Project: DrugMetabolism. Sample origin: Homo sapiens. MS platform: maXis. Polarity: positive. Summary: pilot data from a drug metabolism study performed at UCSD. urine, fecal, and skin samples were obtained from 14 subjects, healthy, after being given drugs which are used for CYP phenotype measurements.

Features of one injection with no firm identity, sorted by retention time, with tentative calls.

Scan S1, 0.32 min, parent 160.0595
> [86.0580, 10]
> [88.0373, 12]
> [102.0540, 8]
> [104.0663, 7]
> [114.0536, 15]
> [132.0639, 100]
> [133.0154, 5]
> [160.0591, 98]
Best ion formula, uncertain: C6H10NO4+. This scan alone may not settle the call.
Possible structures (probability): 2-(2-oxomorpholin-4-yl)acetic acid, O=C(O)CN1CCOC(=O)C1 as [M+H]+ (8%); N-(2-hydroxyethyl)iminodiacetic acid, O=C(O)CN(CCO)CC(=O)O as [M+H-H2O]+ (5%); something else (87%)
Assigned peaks: 86.0580 C4H8NO+ (loss of C2H2O3); 88.0373 C3H6NO2+ (loss of C3H4O2); 102.0540 C4H8NO2+ (loss of C2H2O2); 114.0536 C5H8NO2+ (loss of CH2O2); 132.0639 C5H10NO3+ (loss of CO); 160.0591 precursor

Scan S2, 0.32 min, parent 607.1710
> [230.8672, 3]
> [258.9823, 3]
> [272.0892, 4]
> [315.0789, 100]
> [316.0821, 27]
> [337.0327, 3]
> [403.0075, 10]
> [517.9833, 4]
Likely EDTA, O=C(O)CN(CCN(CC(=O)O)CC(=O)O)CC(=O)O (C10H16N2O8, [2M+Na]+). This ion alone may not settle the call.

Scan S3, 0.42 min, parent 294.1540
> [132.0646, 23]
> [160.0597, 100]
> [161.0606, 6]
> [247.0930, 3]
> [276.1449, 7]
Ion C12H24NO7+, likely [M+H]+ of C12H23NO7; structure open. Class: Carboxylic acids and derivatives.
Assigned peaks: 132.0646 C5H10NO3+ (loss of C7H14O4); 160.0597 C6H10NO4+ (loss of C6H14O3); 276.1449 C12H22NO6+ (loss of H2O)

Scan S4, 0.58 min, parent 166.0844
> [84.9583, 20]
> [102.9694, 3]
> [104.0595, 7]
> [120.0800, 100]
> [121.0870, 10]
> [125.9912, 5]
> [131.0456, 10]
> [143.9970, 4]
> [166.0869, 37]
[M+H]+ of C9H11NO2; best candidate, uncertain: Phenylalanine, NC(Cc1ccccc1)C(=O)O. This scan alone may not settle the call.
Possible structures for C9H11NO2 [M+H]+ (probability): Phenylalanine, NC(Cc1ccccc1)C(=O)O (61%); something else (39%)
Assigned peaks: 120.0800 C8H10N+ (loss of CH2O2); 166.0869 precursor

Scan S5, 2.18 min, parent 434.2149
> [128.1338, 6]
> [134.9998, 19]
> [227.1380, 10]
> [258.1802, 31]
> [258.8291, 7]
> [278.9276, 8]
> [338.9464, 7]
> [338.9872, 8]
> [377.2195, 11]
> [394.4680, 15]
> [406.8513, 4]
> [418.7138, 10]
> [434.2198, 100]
Composition C23H32NO7+; not identified further. This scan alone may not settle the call.

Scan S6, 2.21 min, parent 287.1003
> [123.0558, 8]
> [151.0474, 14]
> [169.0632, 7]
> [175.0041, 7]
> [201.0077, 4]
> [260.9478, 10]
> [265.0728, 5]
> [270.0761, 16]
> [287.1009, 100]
Composition C13H16N2NaO4+; not identified further.

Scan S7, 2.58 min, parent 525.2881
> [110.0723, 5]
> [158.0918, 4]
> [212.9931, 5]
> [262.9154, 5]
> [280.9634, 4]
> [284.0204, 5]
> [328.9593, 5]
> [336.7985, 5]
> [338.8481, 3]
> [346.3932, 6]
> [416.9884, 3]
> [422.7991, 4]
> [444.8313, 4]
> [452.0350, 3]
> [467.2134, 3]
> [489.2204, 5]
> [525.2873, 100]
Best ion formula, uncertain: C22H46NaO12+. This ion alone may not settle the call.

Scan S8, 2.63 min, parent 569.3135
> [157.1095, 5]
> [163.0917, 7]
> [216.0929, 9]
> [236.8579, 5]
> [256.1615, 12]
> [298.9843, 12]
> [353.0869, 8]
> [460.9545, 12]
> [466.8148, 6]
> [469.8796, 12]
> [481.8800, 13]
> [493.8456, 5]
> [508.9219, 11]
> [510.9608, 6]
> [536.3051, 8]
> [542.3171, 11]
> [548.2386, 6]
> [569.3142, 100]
Composition C24H50NaO13+; not identified further. This ion alone may not settle the call.

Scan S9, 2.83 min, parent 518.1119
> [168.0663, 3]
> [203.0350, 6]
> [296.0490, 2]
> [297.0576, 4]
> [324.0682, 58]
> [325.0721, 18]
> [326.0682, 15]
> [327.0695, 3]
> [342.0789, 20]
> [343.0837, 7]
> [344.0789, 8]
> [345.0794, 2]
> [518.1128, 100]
Tentatively 1-hydroxymidazolam beta-glucuronide, O=C(O)C1OC(OCc2ncc3n2-c2ccc(Cl)cc2C(c2ccccc2F)=NC3)C(O)C(O)C1O or a related isomer (C24H21ClFN3O7, [M+H]+). Class: Benzodiazepines.
Possible structures for C24H21ClFN3O7 [M+H]+ (probability): 1-hydroxymidazolam beta-glucuronide, O=C(O)C1OC(OCc2ncc3n2-c2ccc(Cl)cc2C(c2ccccc2F)=NC3)C(O)C(O)C1O (66%); 4-hydroxymidazolam beta-glucuronide, Cc1ncc2n1-c1ccc(Cl)cc1C(c1ccccc1F)=NC2OC1OC(C(=O)O)C(O)C(O)C1O (5%); something else (29%)
Assigned peaks: 342.0789 C18H14ClFN3O+ (loss of C6H8O6); 518.1128 precursor

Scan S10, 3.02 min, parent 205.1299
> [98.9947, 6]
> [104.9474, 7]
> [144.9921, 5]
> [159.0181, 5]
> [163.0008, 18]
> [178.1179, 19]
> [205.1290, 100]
Composition C10H18N2NaO+; not identified further. This scan alone may not settle the call.

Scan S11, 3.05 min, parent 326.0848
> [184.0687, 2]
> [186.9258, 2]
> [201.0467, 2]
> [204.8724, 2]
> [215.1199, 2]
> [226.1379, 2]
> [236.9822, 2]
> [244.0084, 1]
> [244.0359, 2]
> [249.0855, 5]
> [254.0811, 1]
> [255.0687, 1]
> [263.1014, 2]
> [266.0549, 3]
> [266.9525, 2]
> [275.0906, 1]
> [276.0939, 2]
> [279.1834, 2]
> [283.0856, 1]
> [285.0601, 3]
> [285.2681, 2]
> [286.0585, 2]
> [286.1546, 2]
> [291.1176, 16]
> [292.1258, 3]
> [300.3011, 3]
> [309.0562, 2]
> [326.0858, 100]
[M+H]+ of C18H13ClFN3; best candidate, uncertain: Midazolam, Cc1ncc2n1-c1ccc(Cl)cc1C(c1ccccc1F)=NC2.

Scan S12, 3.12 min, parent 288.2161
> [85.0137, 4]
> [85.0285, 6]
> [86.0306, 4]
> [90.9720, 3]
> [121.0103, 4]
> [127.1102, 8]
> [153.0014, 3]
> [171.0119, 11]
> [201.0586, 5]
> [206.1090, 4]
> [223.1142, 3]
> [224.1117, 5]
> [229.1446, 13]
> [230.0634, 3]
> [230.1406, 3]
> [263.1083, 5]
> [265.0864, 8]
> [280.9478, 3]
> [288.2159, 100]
Best ion formula, uncertain: C15H30NO4+.

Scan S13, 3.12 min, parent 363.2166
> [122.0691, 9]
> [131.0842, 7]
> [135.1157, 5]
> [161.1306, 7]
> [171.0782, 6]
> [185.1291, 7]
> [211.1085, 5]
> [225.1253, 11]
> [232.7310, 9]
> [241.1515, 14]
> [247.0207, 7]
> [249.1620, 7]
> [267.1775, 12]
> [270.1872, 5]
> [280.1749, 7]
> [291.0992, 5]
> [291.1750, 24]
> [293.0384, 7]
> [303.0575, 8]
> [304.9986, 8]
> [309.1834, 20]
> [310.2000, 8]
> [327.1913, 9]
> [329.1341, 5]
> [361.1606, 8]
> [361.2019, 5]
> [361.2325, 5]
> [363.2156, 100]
Ion C21H31O5+, likely [M+H]+ of C21H30O5; structure open.

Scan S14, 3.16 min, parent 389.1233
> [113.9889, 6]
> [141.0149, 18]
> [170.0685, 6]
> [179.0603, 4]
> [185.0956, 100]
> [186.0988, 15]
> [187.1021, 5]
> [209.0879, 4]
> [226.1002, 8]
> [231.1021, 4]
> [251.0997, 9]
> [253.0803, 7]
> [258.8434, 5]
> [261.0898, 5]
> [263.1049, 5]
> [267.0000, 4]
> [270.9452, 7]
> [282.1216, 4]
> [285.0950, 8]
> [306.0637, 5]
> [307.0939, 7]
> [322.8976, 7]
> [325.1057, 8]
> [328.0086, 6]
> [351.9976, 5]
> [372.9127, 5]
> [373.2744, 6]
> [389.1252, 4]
Best ion formula, uncertain: C20H21O8+. This scan alone may not settle the call.
Possible structures for C20H22O9 [M+H-H2O]+ (probability): Naproxen Glucuronide, COc1ccc2cc(C(C)C(=O)OC3OC(C(=O)O)C(O)C(O)C3O)ccc2c1 (30%); something else (70%)
Assigned peaks: 185.0956 C13H13O+; 261.0898 C18H13O2+ (loss of C2H8O6); 263.1049 C18H15O2+ (loss of C2H6O6); 285.0950 C13H17O7+ (loss of C7H4O); 307.0939 C19H15O4+ (loss of CH6O4); 325.1057 C19H17O5+ (loss of CH2O2 + H2O); 389.1252 precursor

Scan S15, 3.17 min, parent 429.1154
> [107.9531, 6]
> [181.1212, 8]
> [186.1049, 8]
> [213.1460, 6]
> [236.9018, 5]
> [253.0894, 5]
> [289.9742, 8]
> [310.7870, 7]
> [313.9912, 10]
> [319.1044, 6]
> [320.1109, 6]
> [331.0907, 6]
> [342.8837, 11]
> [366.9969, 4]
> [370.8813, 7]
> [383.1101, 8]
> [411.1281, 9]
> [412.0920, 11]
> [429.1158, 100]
Composition C20H22NaO9+; not identified further. This scan alone may not settle the call.

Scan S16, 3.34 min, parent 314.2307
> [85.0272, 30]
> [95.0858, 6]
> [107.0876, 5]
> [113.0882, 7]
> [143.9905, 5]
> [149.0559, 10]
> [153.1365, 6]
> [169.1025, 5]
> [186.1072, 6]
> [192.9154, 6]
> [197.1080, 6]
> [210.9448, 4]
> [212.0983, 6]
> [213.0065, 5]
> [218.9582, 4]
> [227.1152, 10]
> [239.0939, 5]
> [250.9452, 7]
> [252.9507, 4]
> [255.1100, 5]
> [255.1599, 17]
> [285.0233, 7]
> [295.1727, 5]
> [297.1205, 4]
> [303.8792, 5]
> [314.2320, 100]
Composition C17H32NO4+; not identified further. This scan alone may not settle the call.

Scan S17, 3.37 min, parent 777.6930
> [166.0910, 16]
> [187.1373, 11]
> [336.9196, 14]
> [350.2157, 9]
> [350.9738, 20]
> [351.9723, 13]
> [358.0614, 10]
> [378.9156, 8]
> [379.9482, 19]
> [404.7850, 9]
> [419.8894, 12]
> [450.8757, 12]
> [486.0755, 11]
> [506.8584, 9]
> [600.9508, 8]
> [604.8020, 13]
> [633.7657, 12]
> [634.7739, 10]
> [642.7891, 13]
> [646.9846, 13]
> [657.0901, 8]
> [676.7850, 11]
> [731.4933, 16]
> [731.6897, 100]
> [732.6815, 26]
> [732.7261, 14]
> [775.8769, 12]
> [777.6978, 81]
Best ion formula, uncertain: C47H94NaO6+. This scan alone may not settle the call. Much of the strong signal is not assigned to this ion.

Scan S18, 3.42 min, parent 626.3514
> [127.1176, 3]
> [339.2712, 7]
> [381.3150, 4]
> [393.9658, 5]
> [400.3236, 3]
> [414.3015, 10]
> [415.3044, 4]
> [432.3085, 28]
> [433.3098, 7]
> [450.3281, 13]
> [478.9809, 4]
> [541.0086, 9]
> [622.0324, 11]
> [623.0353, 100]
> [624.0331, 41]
Ion C32H52NO11+, likely [M+H]+ of C32H51NO11; structure open. Much of the strong signal is not assigned to this ion.

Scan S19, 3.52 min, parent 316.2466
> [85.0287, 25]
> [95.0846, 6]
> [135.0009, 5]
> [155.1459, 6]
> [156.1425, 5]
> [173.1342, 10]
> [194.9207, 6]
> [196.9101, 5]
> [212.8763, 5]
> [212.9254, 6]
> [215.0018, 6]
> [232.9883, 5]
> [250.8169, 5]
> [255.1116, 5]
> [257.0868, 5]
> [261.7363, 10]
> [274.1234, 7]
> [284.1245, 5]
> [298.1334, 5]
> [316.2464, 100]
Composition C17H34NO4+; not identified further. This scan alone may not settle the call.
